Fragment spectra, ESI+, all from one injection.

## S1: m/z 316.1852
70.0658[355] "C4H8N+",
84.0432[318],
84.0807[566] "C5H10N+",
86.0966[773] "C5H12N+",
110.0716[999] "C5H8N3+",
120.0805[404],
129.1023[639] "C6H13N2O+",
130.0863[461] "C6H12NO2+",
136.0756[287] "C8H10NO+",
147.1127[334] "C6H15N2O2+",
156.0766[635] "C6H10N3O2+",
157.0983[282],
175.1192[324],
229.1537[448] "C11H21N2O3+"
ID: Ion formula probably C14H26N3O5+. A better scan would help confirm this. Elutes at 165 s.
Possible structures for C14H25N3O5 [M+H]+ (probability): Ser-Pro-Ile, CCC(C)C(NC(=O)C1CCCN1C(=O)C(N)CO)C(=O)O (0.18) | Ser-Pro-Leu, CC(C)CC(NC(=O)C1CCCN1C(=O)C(N)CO)C(=O)O (0.05) | something else (0.77)

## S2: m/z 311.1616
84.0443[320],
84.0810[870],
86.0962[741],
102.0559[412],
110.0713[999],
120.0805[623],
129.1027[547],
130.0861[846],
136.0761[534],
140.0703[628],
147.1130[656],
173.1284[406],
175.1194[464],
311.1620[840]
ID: By mass alone: 173.1284 C8H17N2O2+, 147.1130 C6H15N2O2+, 136.0761 C8H10NO+, 130.0861 C6H12NO2+, 129.1027 C6H13N2O+, 110.0713 C5H8N3+, 86.0962 C5H12N+, 84.0810 C5H10N+, 84.0443 C4H6NO+. Often a marker: 136.0761 (tyrosine immonium), 110.0713 (histidine immonium), 86.0962 (leucine or isoleucine immonium); isomers are possible. Formula: undetermined. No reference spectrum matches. Elutes at 165 s.

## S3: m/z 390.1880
84.0448[708] "C4H6NO+",
86.0961[999] "C5H12N+",
102.0545[892] "C4H8NO2+",
110.0709[478] "C5H8N3+",
120.0804[489],
129.1027[591] "C6H13N2O+",
130.0867[540] "C6H12NO2+",
132.1014[757] "C6H14NO2+",
136.0743[595],
141.0653[606] "C6H9N2O2+",
147.1124[755] "C6H15N2O2+",
159.0768[945] "C6H11N2O3+",
173.0918[467] "C7H13N2O3+",
187.0714[560] "C7H11N2O4+"
ID: [M+H]+ of C16H27N3O8; a weak lead is Glu-Glu-Ile, CCC(C)C(NC(=O)C(CCC(=O)O)NC(=O)C(N)CCC(=O)O)C(=O)O or something close to it. Elutes at 167 s.
Possible structures for C16H27N3O8 [M+H]+ (probability): Glu-Glu-Ile, CCC(C)C(NC(=O)C(CCC(=O)O)NC(=O)C(N)CCC(=O)O)C(=O)O (0.11) | Glu-Glu-Leu, CC(C)CC(NC(=O)C(CCC(=O)O)NC(=O)C(N)CCC(=O)O)C(=O)O (0.08) | something else (0.81)

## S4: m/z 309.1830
70.0657[395] "C4H8N+",
84.0807[761] "C5H10N+",
86.0966[949] "C5H12N+",
91.0537[207] "C7H7+",
110.0712[788],
120.0804[815],
129.1018[768] "C6H13N2O+",
130.0856[999] "C6H12NO2+",
136.0759[760] "C8H10NO+",
140.0719[218],
147.1134[774] "C6H15N2O2+",
173.1292[277] "C8H17N2O2+",
175.1182[455],
183.1131[230] "C9H15N2O2+"
ID: Ion formula probably C16H25N2O4+. Elutes at 167 s.

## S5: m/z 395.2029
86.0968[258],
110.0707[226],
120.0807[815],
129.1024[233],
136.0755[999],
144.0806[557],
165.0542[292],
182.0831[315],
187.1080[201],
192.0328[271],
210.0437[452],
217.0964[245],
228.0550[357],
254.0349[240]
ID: By mass alone: 144.0806 C10H10N+, 136.0755 C8H10NO+, 129.1024 C6H13N2O+, 110.0707 C5H8N3+, 86.0968 C5H12N+. Often a marker: 136.0755 (tyrosine immonium), 110.0707 (histidine immonium), 86.0968 (leucine or isoleucine immonium); isomers are possible. Formula: undetermined. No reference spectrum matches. Elutes at 168 s.

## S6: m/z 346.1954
72.0816[570] "C4H10N+",
84.0449[254] "C4H6NO+",
84.0810[301] "C5H10N+",
86.0966[645] "C5H12N+",
102.0549[491] "C4H8NO2+",
110.0709[334] "C5H8N3+",
118.0864[325] "C5H12NO2+",
120.0807[285],
129.1021[477] "C6H13N2O+",
130.0869[262] "C6H12NO2+",
136.0755[373] "C8H10NO+",
183.1132[999] "C9H15N2O2+",
201.1237[652] "C9H17N2O3+",
229.1181[936] "C10H17N2O4+"
ID: [M+H]+ of C15H27N3O6; a weak lead is Glu-Val-Val, CC(C)C(NC(=O)C(NC(=O)C(N)CCC(=O)O)C(C)C)C(=O)O or something close to it. Elutes at 171 s.
Possible structures for C15H27N3O6 [M+H]+ (probability): Glu-Val-Val, CC(C)C(NC(=O)C(NC(=O)C(N)CCC(=O)O)C(C)C)C(=O)O (0.37) | something else (0.63)

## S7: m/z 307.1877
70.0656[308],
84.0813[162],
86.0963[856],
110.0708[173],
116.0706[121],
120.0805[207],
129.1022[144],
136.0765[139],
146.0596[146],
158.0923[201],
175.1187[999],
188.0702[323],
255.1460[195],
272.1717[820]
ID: By mass alone: 158.0923 C6H12N3O2+, 129.1022 C6H13N2O+, 116.0706 C5H10NO2+, 110.0708 C5H8N3+, 86.0963 C5H12N+, 84.0813 C5H10N+, 70.0656 C4H8N+. Often a marker: 110.0708 (histidine immonium), 86.0963 (leucine or isoleucine immonium), 84.0813 (lysine or pipecolate immonium); isomers are possible. Formula: undetermined. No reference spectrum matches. Elutes at 173 s.

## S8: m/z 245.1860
70.0664[51],
84.0808[121] "C5H10N+",
86.0966[999] "C5H12N+",
103.0550[54] "C8H7+",
110.0704[122],
120.0805[253],
123.1167[53] "C9H15+",
129.1024[64] "C6H13N2O+",
130.0650[67] "C9H8N+",
130.0842[53],
132.0817[81],
170.0593[122],
175.1164[46],
227.0815[38]
ID: Likely formula C12H24N2O3 ([M+H]+, ion C12H25N2O3+). Elutes at 177 s.

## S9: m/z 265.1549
70.0661[52],
72.0815[250] "C4H10N+",
84.0808[29],
86.0966[36],
103.0542[85] "C8H7+",
110.0703[43],
116.0705[122] "C5H10NO2+",
120.0807[999],
121.0838[76],
130.0864[28],
166.0870[80] "C9H12NO2+"
ID: Likely formula C14H20N2O3 ([M+H]+, ion C14H21N2O3+). Elutes at 180 s.
Possible structures for C14H20N2O3 [M+H]+ (probability): Valylphenylalanine, CC(C)C(N)C(=O)NC(Cc1ccccc1)C(=O)O (0.10) | something else (0.90)

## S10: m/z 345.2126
70.0652[430] "C4H8N+",
84.0819[216],
86.0966[862] "C5H12N+",
110.0710[350] "C5H8N3+",
120.0802[260],
127.0869[266] "C6H11N2O+",
129.1026[374] "C6H13N2O+",
130.0869[295] "C6H12NO2+",
136.0748[246] "C8H10NO+",
141.1024[369] "C7H13N2O+",
147.1127[339] "C6H15N2O2+",
169.0966[192] "C8H13N2O2+",
186.1233[367] "C8H16N3O2+",
215.1387[999] "C10H19N2O3+"
ID: Likely formula C15H28N4O5 ([M+H]+, ion C15H29N4O5+). A better scan would help confirm this. Elutes at 181 s.
Possible structures for C15H28N4O5 [M+H]+ (probability): Asn-Val-Leu, CC(C)CC(NC(=O)C(NC(=O)C(N)CC(N)=O)C(C)C)C(=O)O (0.17) | Asn-Val-Ile, CCC(C)C(NC(=O)C(NC(=O)C(N)CC(N)=O)C(C)C)C(=O)O (0.05) | something else (0.78)

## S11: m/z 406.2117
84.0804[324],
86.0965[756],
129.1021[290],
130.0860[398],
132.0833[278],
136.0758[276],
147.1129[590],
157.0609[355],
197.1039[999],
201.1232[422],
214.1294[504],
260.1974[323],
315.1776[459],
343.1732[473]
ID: By mass alone: 157.0609 C6H9N2O3+, 147.1129 C6H15N2O2+, 136.0758 C8H10NO+, 129.1021 C6H13N2O+, 86.0965 C5H12N+, 84.0804 C5H10N+. Often a marker: 136.0758 (tyrosine immonium), 86.0965 (leucine or isoleucine immonium), 84.0804 (lysine or pipecolate immonium); isomers are possible. Formula: undetermined. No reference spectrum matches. Elutes at 184 s.

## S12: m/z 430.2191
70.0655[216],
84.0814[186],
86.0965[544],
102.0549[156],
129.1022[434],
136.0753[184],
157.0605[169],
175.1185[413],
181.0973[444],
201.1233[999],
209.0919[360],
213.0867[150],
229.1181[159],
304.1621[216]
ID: By mass alone: 157.0605 C6H9N2O3+, 129.1022 C6H13N2O+, 102.0549 C4H8NO2+, 86.0965 C5H12N+, 84.0814 C5H10N+, 70.0655 C4H8N+. Often a marker: 86.0965 (leucine or isoleucine immonium), 84.0814 (lysine or pipecolate immonium), 70.0655 (proline immonium); isomers are possible. Ranked ion formulas (unconfirmed): C19H32N3O8+ (90% of fragment height). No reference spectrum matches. Elutes at 186 s.

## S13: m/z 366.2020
70.0658[251] "C4H8N+",
84.0810[229] "C5H10N+",
86.0964[999] "C5H12N+",
110.0711[270] "C5H8N3+",
120.0809[346],
129.1022[393] "C6H13N2O+",
130.0859[235] "C6H12NO2+",
136.0754[333] "C8H10NO+",
143.1175[472] "C7H15N2O+",
147.1125[294] "C6H15N2O2+",
157.1336[308] "C8H17N2O+",
201.1229[233] "C9H17N2O3+",
204.1344[406] "C8H18N3O3+",
263.1393[255] "C14H19N2O3+"
ID: Likely formula C18H27N3O5 ([M+H]+, ion C18H28N3O5+). A better scan would help confirm this. Elutes at 189 s.

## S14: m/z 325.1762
84.0811[118] "C5H10N+",
86.0962[126] "C5H12N+",
110.0706[109],
120.0805[380],
126.0546[87] "C6H8NO2+",
129.1025[145] "C6H13N2O+",
130.0869[75] "C6H12NO2+",
136.0752[232] "C8H10NO+",
147.1126[97] "C6H15N2O2+",
207.1126[242] "C11H15N2O2+",
225.1239[280] "C11H17N2O3+",
229.1558[185],
307.1660[95] "C16H23N2O4+",
325.1767[999] "precursor"
ID: Ion formula probably C16H25N2O5+. This spectrum alone may not be enough to confirm it. Elutes at 191 s.

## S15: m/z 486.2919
86.0966[520] "C5H12N+",
120.0808[152],
136.0754[157] "C8H10NO+",
155.1183[172] "C8H15N2O+",
157.0979[176] "C7H13N2O2+",
157.1337[154] "C8H17N2O+",
183.1128[156] "C9H15N2O2+",
185.0922[141] "C8H13N2O3+",
185.1284[161] "C9H17N2O2+",
200.1395[691] "C9H18N3O2+",
201.1244[146],
215.1391[999] "C10H19N2O3+",
228.1340[178] "C10H18N3O3+",
231.0982[201] "C9H15N2O5+"
ID: Likely formula C22H39N5O7 ([M+H]+, ion C22H40N5O7+). Class: Polypeptides. Elutes at 194 s.

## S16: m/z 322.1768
72.0823[188],
84.0812[149] "C5H10N+",
86.0967[317] "C5H12N+",
110.0720[201] "C5H8N3+",
120.0807[999],
129.1023[221] "C6H13N2O+",
130.0879[138],
136.0753[294] "C8H10NO+",
143.1173[114] "C7H15N2O+",
147.1132[194] "C6H15N2O2+",
166.0865[598] "C9H12NO2+",
177.1015[146] "C10H13N2O+",
223.1074[150] "C11H15N2O3+",
320.1861[108]
ID: Likely formula C16H23N3O4 ([M+H]+, ion C16H24N3O4+). Elutes at 196 s.

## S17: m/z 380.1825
72.0812[262] "C4H10N+",
86.0963[420] "C5H12N+",
110.0707[267] "C5H8N3+",
120.0802[999],
127.0860[230] "C6H11N2O+",
129.1022[223] "C6H13N2O+",
136.0757[344] "C8H10NO+",
141.1021[264] "C7H13N2O+",
147.1133[199] "C6H15N2O2+",
166.0856[470] "C9H12NO2+",
169.0987[205],
186.1238[460] "C8H16N3O2+",
187.1071[198] "C8H15N2O3+",
235.1097[194] "C15H13N3+•"
ID: Likely formula C18H25N3O6 ([M+H]+, ion C18H26N3O6+). Elutes at 197 s.
Possible structures for C18H25N3O6 [M+H]+ (probability): Val-Asp-Phe, CC(C)C(N)C(=O)NC(CC(=O)O)C(=O)NC(Cc1ccccc1)C(=O)O (0.18) | something else (0.82)

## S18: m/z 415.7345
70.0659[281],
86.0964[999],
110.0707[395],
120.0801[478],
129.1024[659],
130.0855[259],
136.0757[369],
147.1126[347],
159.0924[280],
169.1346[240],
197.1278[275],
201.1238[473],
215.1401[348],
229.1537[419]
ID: By mass alone: 147.1126 C6H15N2O2+, 136.0757 C8H10NO+, 129.1024 C6H13N2O+, 110.0707 C5H8N3+, 86.0964 C5H12N+. Often a marker: 136.0757 (tyrosine immonium), 110.0707 (histidine immonium), 86.0964 (leucine or isoleucine immonium); isomers are possible. Formula: undetermined. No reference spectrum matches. Elutes at 197 s.

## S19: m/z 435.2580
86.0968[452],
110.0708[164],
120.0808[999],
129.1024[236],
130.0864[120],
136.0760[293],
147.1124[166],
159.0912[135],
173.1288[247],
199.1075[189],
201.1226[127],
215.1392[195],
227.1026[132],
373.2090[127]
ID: By mass alone: 159.0912 C10H11N2+, 147.1124 C6H15N2O2+, 136.0760 C8H10NO+, 130.0864 C6H12NO2+, 129.1024 C6H13N2O+, 110.0708 C5H8N3+, 86.0968 C5H12N+. Often a marker: 136.0760 (tyrosine immonium), 110.0708 (histidine immonium), 86.0968 (leucine or isoleucine immonium); isomers are possible. Formula: undetermined. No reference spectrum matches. Elutes at 198 s.

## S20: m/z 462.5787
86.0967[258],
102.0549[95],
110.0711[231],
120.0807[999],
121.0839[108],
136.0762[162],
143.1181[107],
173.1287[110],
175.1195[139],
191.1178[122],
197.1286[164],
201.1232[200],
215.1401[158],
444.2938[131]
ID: By mass alone: 173.1287 C8H17N2O2+, 143.1181 C7H15N2O+, 136.0762 C8H10NO+, 110.0711 C5H8N3+, 102.0549 C4H8NO2+, 86.0967 C5H12N+. Often a marker: 136.0762 (tyrosine immonium), 110.0711 (histidine immonium), 86.0967 (leucine or isoleucine immonium); isomers are possible. Formula: undetermined. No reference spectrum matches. Elutes at 199 s.

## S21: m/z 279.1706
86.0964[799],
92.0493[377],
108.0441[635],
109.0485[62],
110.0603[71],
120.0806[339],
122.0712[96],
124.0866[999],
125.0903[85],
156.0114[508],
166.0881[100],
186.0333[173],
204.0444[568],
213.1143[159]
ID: The ion is C15H23N2O3+. Elutes at 200 s.

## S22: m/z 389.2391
70.0652[278] "C4H8N+",
84.0822[226],
86.0961[999] "C5H12N+",
104.0527[210],
110.0707[367] "C5H8N3+",
120.0809[453],
129.1022[373] "C6H13N2O+",
136.0752[388] "C8H10NO+",
143.1184[286] "C7H15N2O+",
173.1286[864] "C8H17N2O2+",
201.1245[312],
229.1550[223] "C11H21N2O3+",
233.0954[216],
243.1347[220] "C11H19N2O4+"
ID: Ion formula probably C17H33N4O6+. Elutes at 201 s.

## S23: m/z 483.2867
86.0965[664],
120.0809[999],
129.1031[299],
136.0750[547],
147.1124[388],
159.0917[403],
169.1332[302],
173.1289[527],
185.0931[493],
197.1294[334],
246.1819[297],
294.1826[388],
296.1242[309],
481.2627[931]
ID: By mass alone: 159.0917 C10H11N2+, 147.1124 C6H15N2O2+, 86.0965 C5H12N+. Often a marker: 159.0917 (tryptophan immonium), 86.0965 (leucine or isoleucine immonium); isomers are possible. Formula: undetermined. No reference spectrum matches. Elutes at 207 s.

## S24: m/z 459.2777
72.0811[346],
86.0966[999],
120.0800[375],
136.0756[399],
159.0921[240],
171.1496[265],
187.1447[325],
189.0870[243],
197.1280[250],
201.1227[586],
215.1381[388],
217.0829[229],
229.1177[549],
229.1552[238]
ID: By mass alone: 171.1496 C9H19N2O+, 159.0921 C10H11N2+, 136.0756 C8H10NO+, 86.0966 C5H12N+, 72.0811 C4H10N+. Often a marker: 159.0921 (tryptophan immonium), 136.0756 (tyrosine immonium), 86.0966 (leucine or isoleucine immonium); isomers are possible. Formula: undetermined. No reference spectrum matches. Elutes at 208 s.

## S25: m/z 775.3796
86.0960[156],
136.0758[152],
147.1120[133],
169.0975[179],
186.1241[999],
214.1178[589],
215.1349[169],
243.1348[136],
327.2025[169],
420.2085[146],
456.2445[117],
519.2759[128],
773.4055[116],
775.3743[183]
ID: By mass alone: 136.0758 C8H10NO+, 86.0960 C5H12N+. Often a marker: 136.0758 (tyrosine immonium), 86.0960 (leucine or isoleucine immonium); isomers are possible. Formula: undetermined. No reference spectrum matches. Elutes at 209 s.

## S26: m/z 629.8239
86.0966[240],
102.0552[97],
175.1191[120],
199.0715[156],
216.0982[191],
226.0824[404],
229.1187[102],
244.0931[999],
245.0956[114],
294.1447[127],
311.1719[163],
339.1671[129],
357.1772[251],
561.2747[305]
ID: By mass alone: 102.0552 C4H8NO2+, 86.0966 C5H12N+. Often a marker: 86.0966 (leucine or isoleucine immonium); isomers are possible. Formula: undetermined. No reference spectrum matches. Elutes at 210 s.

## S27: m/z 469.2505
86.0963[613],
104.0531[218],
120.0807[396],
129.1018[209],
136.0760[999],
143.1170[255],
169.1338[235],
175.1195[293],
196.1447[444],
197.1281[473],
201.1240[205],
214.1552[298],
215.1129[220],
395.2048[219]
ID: By mass alone: 169.1338 C9H17N2O+, 136.0760 C8H10NO+, 86.0963 C5H12N+. Often a marker: 136.0760 (tyrosine immonium), 86.0963 (leucine or isoleucine immonium); isomers are possible. Ranked ion formulas (unconfirmed): C18H37N4O10+ (87% of fragment height). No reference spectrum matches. Elutes at 212 s.

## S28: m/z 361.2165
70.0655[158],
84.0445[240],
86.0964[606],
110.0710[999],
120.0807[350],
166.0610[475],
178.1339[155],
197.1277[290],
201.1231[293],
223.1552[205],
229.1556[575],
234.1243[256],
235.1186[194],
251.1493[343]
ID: Ion formula probably C16H30N3O6+. What was isolated is the M+1 isotope of that ion. Elutes at 213 s.

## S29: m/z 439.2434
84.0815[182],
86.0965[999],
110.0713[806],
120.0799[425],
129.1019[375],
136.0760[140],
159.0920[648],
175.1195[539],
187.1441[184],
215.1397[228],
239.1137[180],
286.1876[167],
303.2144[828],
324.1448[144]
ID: By mass alone: 159.0920 C10H11N2+, 136.0760 C8H10NO+, 110.0713 C5H8N3+, 86.0965 C5H12N+. Often a marker: 159.0920 (tryptophan immonium), 110.0713 (histidine immonium), 86.0965 (leucine or isoleucine immonium); isomers are possible. Formula: undetermined. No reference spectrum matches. Elutes at 214 s.

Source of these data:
Species: Mus musculus
MS platform: maXis
Study design: Mouse samples analysed by C18 reversed-phase LC-MS/MS in 96-well plate format as part of a SEED project.
Preparation in this study: C18 reversed-phase UHPLC on a Bruker maXis Impact, positive polarity LC-MS/MS.
Sample: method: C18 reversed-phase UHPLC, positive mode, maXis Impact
Title: SEED - select analysis files
Repository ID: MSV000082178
